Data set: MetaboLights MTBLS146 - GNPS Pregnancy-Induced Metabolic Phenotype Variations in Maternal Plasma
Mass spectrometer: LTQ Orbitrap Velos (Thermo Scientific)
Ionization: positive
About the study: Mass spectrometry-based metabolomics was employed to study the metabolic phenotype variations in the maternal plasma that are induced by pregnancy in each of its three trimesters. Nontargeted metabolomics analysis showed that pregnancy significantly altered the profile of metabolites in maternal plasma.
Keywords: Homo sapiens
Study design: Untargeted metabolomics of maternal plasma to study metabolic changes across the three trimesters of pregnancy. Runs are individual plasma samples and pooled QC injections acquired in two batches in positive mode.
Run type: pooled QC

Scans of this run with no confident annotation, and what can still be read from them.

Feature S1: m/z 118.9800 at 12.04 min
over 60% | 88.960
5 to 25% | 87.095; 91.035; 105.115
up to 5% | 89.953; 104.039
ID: Reads as inorganic or metal-containing ion. This scan alone may not settle the call. Confidence 0.78.

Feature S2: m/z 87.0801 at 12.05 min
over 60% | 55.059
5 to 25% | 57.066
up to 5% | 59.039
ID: Ion formula probably C5H11O+. Much of the strong signal is not assigned to this ion.

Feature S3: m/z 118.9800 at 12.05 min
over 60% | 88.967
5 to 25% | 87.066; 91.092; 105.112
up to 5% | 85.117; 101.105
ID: Reads as inorganic or metal-containing ion. This scan alone may not settle the call. Confidence 0.78.

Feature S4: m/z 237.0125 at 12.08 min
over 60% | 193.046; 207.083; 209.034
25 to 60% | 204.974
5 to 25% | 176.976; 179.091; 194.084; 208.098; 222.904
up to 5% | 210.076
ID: Reads as inorganic or metal-containing ion. This scan alone may not settle the call. Confidence 0.73.

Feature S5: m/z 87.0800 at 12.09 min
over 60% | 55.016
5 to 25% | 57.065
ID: Ion formula probably C5H11O+. This scan alone may not settle the call. Much of the strong signal is not assigned to this ion.

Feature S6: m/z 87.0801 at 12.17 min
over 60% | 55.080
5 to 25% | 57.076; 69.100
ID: Ion formula probably C5H11O+. This scan alone may not settle the call. Much of the strong signal is not assigned to this ion.

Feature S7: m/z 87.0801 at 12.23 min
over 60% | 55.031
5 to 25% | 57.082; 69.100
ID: Ion formula probably C5H11O+. This scan alone may not settle the call. Much of the strong signal is not assigned to this ion.

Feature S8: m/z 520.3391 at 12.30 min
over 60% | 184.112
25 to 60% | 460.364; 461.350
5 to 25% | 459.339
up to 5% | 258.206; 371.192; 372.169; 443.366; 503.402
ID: Ion formula probably C26H51NO7P+. This scan alone may not settle the call. Confidence 0.69.
Assigned peaks: m/z 184.112 C13H14N+

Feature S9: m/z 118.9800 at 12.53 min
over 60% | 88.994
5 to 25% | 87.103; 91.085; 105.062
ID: Reads as inorganic or metal-containing ion. This scan alone may not settle the call. Confidence 0.78.

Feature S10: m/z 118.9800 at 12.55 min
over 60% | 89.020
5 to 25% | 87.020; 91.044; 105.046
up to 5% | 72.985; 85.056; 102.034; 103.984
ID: Reads as inorganic or metal-containing ion. This scan alone may not settle the call. Confidence 0.78.

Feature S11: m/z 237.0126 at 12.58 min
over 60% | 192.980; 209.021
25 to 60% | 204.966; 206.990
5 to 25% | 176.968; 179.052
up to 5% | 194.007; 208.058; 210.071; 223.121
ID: Reads as inorganic or metal-containing ion. This scan alone may not settle the call. Confidence 0.75.

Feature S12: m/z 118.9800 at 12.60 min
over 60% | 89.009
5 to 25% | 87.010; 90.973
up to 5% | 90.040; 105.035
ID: Reads as inorganic or metal-containing ion. This scan alone may not settle the call. Confidence 0.78.

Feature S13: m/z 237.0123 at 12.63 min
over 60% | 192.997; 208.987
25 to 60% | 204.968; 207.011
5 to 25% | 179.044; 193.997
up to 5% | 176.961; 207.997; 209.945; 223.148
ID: Reads as inorganic or metal-containing ion. This scan alone may not settle the call. Confidence 0.74.

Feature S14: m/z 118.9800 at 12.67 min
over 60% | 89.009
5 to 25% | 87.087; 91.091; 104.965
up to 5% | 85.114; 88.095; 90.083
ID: Reads as inorganic or metal-containing ion. This scan alone may not settle the call. Confidence 0.78.

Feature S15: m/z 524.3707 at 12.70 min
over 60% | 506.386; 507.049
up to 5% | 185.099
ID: Ion formula probably C26H55NO7P+. This scan alone may not settle the call. Much of the strong signal is not assigned to this ion.

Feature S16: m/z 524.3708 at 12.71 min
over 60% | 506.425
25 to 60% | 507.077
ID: Ion formula probably C26H55NO7P+. This scan alone may not settle the call. Much of the strong signal is not assigned to this ion.

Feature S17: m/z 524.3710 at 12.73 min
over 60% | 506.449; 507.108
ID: Ion formula probably C26H55NO7P+. This scan alone may not settle the call. Much of the strong signal is not assigned to this ion.

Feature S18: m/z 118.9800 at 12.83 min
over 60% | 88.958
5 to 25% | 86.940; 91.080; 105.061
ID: Reads as inorganic or metal-containing ion. This scan alone may not settle the call. Confidence 0.78.

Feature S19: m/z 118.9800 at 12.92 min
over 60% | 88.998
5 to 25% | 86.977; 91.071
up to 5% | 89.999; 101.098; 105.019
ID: Reads as inorganic or metal-containing ion. This scan alone may not settle the call. Confidence 0.78.

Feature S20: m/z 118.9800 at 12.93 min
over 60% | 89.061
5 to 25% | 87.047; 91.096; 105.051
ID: Reads as inorganic or metal-containing ion. This scan alone may not settle the call. Confidence 0.78.

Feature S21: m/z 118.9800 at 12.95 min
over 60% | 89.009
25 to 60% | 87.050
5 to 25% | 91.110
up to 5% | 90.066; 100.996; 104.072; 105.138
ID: Reads as inorganic or metal-containing ion. This scan alone may not settle the call. Confidence 0.78.

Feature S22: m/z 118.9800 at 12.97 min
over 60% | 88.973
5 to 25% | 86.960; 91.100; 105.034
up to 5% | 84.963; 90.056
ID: Reads as inorganic or metal-containing ion. Confidence 0.80.

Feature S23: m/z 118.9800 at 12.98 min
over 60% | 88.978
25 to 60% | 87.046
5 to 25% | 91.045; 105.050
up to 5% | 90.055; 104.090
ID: Reads as inorganic or metal-containing ion. This scan alone may not settle the call. Confidence 0.78.

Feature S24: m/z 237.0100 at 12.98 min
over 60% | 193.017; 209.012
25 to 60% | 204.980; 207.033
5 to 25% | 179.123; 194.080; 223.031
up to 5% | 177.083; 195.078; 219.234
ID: Reads as inorganic or metal-containing ion. This scan alone may not settle the call. Confidence 0.65.

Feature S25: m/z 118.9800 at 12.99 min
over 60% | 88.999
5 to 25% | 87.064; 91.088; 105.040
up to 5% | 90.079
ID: Reads as inorganic or metal-containing ion. This scan alone may not settle the call. Confidence 0.78.

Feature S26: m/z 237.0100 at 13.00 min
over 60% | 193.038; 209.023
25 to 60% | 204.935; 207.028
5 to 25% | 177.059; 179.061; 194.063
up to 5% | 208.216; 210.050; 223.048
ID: Reads as inorganic or metal-containing ion. This scan alone may not settle the call. Confidence 0.70.

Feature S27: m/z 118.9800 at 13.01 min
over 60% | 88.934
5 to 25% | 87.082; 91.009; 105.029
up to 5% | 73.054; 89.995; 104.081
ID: Reads as inorganic or metal-containing ion. This scan alone may not settle the call. Confidence 0.78.

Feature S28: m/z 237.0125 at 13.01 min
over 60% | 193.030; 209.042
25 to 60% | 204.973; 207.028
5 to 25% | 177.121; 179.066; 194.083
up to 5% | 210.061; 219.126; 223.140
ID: Reads as inorganic or metal-containing ion. This scan alone may not settle the call. Confidence 0.74.

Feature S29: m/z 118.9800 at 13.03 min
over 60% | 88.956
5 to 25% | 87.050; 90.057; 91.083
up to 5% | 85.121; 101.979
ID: Reads as inorganic or metal-containing ion. This scan alone may not settle the call. Confidence 0.78.

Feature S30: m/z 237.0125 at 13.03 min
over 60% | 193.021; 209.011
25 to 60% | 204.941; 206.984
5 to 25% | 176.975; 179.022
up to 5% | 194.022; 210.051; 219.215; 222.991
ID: Reads as inorganic or metal-containing ion. This scan alone may not settle the call. Confidence 0.76.

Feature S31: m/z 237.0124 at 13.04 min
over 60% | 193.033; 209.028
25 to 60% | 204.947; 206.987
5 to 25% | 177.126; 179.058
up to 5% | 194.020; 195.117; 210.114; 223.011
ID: Reads as inorganic or metal-containing ion. This scan alone may not settle the call. Confidence 0.75.

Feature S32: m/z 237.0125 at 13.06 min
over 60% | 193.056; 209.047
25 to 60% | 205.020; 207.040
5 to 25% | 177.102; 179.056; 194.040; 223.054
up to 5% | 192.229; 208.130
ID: Reads as inorganic or metal-containing ion. This scan alone may not settle the call. Confidence 0.74.

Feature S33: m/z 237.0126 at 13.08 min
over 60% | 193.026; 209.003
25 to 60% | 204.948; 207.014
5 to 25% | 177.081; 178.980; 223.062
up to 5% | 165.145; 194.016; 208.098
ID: Reads as inorganic or metal-containing ion. This scan alone may not settle the call. Confidence 0.77.

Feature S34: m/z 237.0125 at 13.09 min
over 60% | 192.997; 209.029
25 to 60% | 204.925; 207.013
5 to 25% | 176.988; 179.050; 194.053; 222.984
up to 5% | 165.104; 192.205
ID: Reads as inorganic or metal-containing ion. This scan alone may not settle the call. Confidence 0.77.
